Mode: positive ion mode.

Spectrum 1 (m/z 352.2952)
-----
335.294 <100> C20H37N3O+•
270.242 <40> C16H32NO2+ (C4H6N2 lost)
317.283 <25> C20H35N3+•
95.085 <19> C7H11+
130.087 <12> C6H12NO2+
109.101 <9> C8H13+
128.954 <8>
137.132 <8> C10H17+
299.277 <8>
307.299 <7>
207.173 <7> C14H23O+
135.118 <6>
131.835 <6>
202.047 <6>
110.037 <6>
269.944 <5>
142.941 <5>
210.920 <5>
-----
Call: Best ion formula, uncertain: C20H38N3O2+. This scan alone may not settle the call. RT = 719 s

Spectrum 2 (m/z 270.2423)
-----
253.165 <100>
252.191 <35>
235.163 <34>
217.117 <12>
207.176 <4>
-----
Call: The ion is C16H32NO2+. This scan alone may not settle the call. Some main peaks are unassigned, so the spectrum may be mixed. RT = 722 s

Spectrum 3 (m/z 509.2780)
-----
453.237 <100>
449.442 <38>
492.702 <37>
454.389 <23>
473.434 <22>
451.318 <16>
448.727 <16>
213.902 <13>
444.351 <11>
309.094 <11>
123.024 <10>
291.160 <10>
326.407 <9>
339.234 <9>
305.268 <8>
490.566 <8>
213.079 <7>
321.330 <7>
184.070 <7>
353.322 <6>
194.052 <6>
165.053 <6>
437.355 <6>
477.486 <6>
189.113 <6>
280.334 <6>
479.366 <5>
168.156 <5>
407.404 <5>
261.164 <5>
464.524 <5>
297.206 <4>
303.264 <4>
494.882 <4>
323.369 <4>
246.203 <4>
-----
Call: The ion is C29H43NaO4P+. Another ion of the same compound would help confirm this. Some main peaks are unassigned, so the spectrum may be mixed. RT = 725 s

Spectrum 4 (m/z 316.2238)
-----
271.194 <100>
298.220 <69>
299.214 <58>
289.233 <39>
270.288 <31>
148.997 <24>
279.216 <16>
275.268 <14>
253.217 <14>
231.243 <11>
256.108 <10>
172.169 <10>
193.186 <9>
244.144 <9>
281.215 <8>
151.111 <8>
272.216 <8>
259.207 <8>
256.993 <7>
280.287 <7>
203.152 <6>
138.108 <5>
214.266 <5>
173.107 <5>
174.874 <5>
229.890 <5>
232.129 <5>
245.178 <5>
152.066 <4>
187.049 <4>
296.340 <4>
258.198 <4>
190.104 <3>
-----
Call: The ion is C18H31NNaO2+. Another ion of the same compound would help confirm this. Some main peaks are unassigned, so the spectrum may be mixed. RT = 726 s

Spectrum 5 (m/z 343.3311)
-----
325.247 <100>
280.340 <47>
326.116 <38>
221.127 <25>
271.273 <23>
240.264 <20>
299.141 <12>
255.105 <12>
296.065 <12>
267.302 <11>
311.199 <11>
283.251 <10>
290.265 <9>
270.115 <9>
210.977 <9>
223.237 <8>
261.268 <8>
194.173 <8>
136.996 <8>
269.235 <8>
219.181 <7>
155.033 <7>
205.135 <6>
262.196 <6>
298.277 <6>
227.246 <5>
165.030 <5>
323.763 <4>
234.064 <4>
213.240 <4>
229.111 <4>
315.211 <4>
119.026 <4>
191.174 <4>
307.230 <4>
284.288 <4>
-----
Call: Best ion formula, uncertain: C20H43N2O2+. This scan alone may not settle the call. Some main peaks are unassigned, so the spectrum may be mixed. RT = 728 s

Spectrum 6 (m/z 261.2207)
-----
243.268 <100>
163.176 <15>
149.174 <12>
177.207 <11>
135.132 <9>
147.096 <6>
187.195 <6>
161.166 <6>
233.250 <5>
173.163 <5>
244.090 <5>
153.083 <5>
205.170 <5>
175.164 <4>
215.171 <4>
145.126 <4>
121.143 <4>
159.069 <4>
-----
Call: The ion is C18H29O+. This scan alone may not settle the call. Some main peaks are unassigned, so the spectrum may be mixed. RT = 733 s

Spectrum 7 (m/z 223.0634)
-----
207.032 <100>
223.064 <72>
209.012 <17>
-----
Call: Reads as siloxane background ion. RT = 738 s

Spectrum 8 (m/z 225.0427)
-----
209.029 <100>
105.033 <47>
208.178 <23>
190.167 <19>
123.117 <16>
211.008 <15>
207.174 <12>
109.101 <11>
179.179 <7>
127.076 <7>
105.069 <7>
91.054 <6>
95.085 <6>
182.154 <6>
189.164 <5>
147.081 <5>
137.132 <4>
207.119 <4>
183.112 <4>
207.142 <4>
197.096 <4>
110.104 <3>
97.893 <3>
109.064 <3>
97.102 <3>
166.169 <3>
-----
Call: Low-mass fragments fit 127.076 C7H11O2+, 105.069 C8H9+, 91.054 C7H7+. RT = 739 s

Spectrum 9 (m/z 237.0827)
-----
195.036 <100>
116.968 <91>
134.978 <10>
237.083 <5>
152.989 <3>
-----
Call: Reads as calcium adduct ion (CaC8H21O3S+). RT = 742 s

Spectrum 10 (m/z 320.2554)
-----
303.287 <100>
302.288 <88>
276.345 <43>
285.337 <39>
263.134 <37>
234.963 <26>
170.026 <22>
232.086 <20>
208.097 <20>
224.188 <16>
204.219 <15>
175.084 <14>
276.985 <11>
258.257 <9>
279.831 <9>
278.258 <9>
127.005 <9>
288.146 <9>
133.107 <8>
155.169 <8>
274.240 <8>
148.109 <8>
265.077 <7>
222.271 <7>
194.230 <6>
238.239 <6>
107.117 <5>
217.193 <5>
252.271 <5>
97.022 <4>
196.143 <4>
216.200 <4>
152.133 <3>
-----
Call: Best ion formula, uncertain: C18H35NNaO2+. Another ion of the same compound would help confirm this. Some main peaks are unassigned, so the spectrum may be mixed. RT = 746 s

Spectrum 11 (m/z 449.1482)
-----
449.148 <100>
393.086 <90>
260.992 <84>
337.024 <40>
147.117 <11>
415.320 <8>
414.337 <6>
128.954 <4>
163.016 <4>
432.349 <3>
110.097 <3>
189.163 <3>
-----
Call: Losses from the precursor: C4H8 to 393.086. Low-mass fragments fit 147.117 C11H15+. RT = 747 s

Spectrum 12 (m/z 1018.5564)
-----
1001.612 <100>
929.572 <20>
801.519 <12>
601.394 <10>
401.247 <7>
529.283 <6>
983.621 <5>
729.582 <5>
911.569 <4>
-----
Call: Best ion formula, uncertain: C50H84NO20+. Some main peaks are unassigned, so the spectrum may be mixed. RT = 756 s

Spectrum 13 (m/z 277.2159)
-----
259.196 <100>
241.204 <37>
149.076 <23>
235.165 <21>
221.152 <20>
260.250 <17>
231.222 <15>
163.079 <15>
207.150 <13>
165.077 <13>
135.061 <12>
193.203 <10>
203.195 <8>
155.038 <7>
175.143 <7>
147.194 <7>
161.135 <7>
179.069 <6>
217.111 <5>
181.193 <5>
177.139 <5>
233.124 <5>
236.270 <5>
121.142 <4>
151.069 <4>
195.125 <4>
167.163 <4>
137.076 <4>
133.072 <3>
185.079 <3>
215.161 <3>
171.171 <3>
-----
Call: Best ion formula, uncertain: C18H29O2+. Some main peaks are unassigned, so the spectrum may be mixed. RT = 758 s

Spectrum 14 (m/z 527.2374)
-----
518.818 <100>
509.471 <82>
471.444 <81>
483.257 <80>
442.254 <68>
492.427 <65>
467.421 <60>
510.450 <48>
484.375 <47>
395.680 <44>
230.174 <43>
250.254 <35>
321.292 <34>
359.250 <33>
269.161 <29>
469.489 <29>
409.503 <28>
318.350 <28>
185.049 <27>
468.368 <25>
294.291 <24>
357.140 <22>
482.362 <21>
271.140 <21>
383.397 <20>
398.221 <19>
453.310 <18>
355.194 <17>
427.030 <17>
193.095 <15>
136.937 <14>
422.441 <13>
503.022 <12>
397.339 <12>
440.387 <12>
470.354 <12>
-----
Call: Best ion formula, uncertain: C28H35N2O8+. Another ion of the same compound would help confirm this. Some main peaks are unassigned, so the spectrum may be mixed. RT = 761 s

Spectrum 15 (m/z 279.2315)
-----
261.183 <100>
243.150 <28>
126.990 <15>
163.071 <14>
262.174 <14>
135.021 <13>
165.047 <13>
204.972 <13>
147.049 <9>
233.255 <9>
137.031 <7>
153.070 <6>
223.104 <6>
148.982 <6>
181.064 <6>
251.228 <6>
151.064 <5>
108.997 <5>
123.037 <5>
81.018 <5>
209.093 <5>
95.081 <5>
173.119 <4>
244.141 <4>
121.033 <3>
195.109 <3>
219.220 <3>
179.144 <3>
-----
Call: The ion is C18H31O2+. This scan alone may not settle the call. Some main peaks are unassigned, so the spectrum may be mixed. RT = 763 s

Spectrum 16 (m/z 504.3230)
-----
375.172 <100> C21H28O4P+
431.234 <66> C25H36O4P+ (C4H11N lost)
487.297 <18> C29H44O4P+ (NH3 lost)
319.109 <7> C17H20O4P+
128.954 <6>
206.977 <4>
-----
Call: Best ion formula, uncertain: C29H47NO4P+. RT = 763 s.
Structure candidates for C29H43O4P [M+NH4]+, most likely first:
  CC(C)(C)c1cc2c(c(C(C)(C)C)c1)OP(=O)(O)Oc1c(cc(C(C)(C)C)cc1C(C)(C)C)C2: 47%
  none of these: 53%

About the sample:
Organism: Homo sapiens
Mass spectrometer: LTQ Orbitrap Velos
Preparation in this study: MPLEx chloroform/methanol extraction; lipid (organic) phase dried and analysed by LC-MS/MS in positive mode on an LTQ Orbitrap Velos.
Material: Calu-3 2B4 cells
Method: lipidomics, positive mode
Time: 24 hours
Treatment: mock infection
Dataset: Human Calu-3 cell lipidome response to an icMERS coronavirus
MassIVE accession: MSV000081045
